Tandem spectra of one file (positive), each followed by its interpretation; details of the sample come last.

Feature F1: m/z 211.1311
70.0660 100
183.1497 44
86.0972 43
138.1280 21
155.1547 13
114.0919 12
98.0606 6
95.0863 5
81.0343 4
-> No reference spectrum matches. Formula: undetermined. By mass alone: 138.1280 C9H16N+, 86.0972 C5H12N+. RT 13.0 min.

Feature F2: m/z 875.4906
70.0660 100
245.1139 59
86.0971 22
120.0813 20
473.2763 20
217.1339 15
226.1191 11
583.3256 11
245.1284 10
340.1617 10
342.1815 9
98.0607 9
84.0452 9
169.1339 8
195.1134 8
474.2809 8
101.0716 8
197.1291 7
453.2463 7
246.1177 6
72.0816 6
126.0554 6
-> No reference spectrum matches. Formula: undetermined. By mass alone: 169.1339 C9H17N2O+, 126.0554 C6H8NO2+, 120.0813 C8H10N+, 101.0716 C4H9N2O+, 98.0607 C5H8NO+, 86.0971 C5H12N+, 84.0452 C4H6NO+. RT 12.9 min.

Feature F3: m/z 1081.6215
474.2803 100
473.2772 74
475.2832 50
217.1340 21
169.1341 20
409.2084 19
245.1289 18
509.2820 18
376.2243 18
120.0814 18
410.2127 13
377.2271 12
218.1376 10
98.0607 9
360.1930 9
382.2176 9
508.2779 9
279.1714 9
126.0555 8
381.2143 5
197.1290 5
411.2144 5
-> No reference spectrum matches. Formula: undetermined. By mass alone: 169.1341 C9H17N2O+, 126.0555 C6H8NO2+, 120.0814 C8H10N+, 98.0607 C5H8NO+. RT 12.8 min.

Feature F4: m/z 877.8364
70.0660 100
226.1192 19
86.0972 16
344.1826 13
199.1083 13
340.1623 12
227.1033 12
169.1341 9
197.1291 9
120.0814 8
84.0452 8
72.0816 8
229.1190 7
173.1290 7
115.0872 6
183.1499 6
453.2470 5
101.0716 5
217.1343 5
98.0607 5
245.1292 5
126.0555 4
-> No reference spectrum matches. Formula: undetermined. By mass alone: 173.1290 C8H17N2O2+, 169.1341 C9H17N2O+, 120.0814 C8H10N+, 115.0872 C5H11N2O+, 101.0716 C4H9N2O+, 86.0972 C5H12N+, 84.0452 C4H6NO+. RT 12.8 min.

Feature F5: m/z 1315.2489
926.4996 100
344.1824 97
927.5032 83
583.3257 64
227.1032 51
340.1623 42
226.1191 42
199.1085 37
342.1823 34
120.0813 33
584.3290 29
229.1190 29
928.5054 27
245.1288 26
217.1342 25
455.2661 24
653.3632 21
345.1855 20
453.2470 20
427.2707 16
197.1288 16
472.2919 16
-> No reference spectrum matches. Formula: undetermined. By mass alone: 120.0813 C8H10N+. RT 12.8 min.

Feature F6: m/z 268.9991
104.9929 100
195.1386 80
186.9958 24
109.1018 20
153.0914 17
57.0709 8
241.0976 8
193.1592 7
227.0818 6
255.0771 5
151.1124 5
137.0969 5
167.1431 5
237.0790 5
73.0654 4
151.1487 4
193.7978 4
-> Reads as salt cluster ion (C6H9O6Na4+). Confidence 0.91. RT 12.9 min.

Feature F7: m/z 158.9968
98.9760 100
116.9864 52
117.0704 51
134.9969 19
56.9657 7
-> Reads as inorganic or metal-containing ion. Confidence 0.80. RT 12.9 min.

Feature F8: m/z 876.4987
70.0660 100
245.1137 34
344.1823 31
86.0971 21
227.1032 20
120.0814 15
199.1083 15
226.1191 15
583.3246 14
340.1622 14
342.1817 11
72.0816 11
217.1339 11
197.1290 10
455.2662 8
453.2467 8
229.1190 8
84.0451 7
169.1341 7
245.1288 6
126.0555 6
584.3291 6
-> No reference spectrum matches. Formula: undetermined. By mass alone: 169.1341 C9H17N2O+, 126.0555 C6H8NO2+, 120.0814 C8H10N+, 86.0971 C5H12N+, 84.0451 C4H6NO+. RT 12.9 min.

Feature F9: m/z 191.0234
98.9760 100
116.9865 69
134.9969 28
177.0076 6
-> Reads as calcium adduct ion (CaC5H11O5+). Confidence 0.88. RT 13.0 min.

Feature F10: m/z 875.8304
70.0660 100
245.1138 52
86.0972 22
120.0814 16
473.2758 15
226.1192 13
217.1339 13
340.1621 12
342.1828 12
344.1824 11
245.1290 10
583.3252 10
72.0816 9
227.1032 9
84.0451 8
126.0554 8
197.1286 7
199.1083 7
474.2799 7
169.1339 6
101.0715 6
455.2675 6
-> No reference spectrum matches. Formula: undetermined. By mass alone: 169.1339 C9H17N2O+, 126.0554 C6H8NO2+, 120.0814 C8H10N+, 101.0715 C4H9N2O+, 86.0972 C5H12N+, 84.0451 C4H6NO+. RT 12.8 min.

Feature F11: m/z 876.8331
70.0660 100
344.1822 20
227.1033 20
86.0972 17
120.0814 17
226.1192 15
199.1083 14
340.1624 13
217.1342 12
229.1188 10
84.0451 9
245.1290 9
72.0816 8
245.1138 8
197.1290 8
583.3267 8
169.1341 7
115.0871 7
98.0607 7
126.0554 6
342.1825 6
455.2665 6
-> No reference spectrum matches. Formula: undetermined. By mass alone: 169.1341 C9H17N2O+, 126.0554 C6H8NO2+, 120.0814 C8H10N+, 115.0871 C5H11N2O+, 98.0607 C5H8NO+, 86.0972 C5H12N+, 84.0451 C4H6NO+. RT 12.9 min.

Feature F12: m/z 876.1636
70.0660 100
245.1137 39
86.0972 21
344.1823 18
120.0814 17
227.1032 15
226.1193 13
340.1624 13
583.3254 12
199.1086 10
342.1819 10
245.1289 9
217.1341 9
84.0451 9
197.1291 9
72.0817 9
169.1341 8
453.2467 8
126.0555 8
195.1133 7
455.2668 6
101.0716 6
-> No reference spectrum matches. Formula: undetermined. By mass alone: 169.1341 C9H17N2O+, 126.0555 C6H8NO2+, 120.0814 C8H10N+, 101.0716 C4H9N2O+, 86.0972 C5H12N+, 84.0451 C4H6NO+. RT 12.9 min.

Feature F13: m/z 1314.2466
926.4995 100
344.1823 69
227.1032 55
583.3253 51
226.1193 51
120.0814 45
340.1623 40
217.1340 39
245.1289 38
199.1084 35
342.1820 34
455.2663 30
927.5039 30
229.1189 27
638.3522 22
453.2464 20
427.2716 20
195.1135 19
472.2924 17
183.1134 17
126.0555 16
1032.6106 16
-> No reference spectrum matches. Formula: undetermined. By mass alone: 126.0555 C6H8NO2+, 120.0814 C8H10N+. RT 12.9 min.

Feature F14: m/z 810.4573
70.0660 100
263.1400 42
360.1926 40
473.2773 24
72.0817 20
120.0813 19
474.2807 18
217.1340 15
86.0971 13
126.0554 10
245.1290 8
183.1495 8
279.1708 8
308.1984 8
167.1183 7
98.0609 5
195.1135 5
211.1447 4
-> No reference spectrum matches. Formula: undetermined. By mass alone: 167.1183 C9H15N2O+, 126.0554 C6H8NO2+, 120.0813 C8H10N+, 86.0971 C5H12N+. RT 13.0 min.

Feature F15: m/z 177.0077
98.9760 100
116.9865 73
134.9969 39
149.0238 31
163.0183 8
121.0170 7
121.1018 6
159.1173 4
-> Reads as calcium adduct ion (CaC4H9O5+). Confidence 0.91. RT 13.0 min.

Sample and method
Source: Rahnella aquatilis
MS platform: Q Exactive
Preparation in this study: Strains cultured, extracted and analyzed by LC-MS/MS on a Q Exactive.
This injection: strain: DSM 4594
Dataset: Tiny Earth JGI strains Batch 1
MassIVE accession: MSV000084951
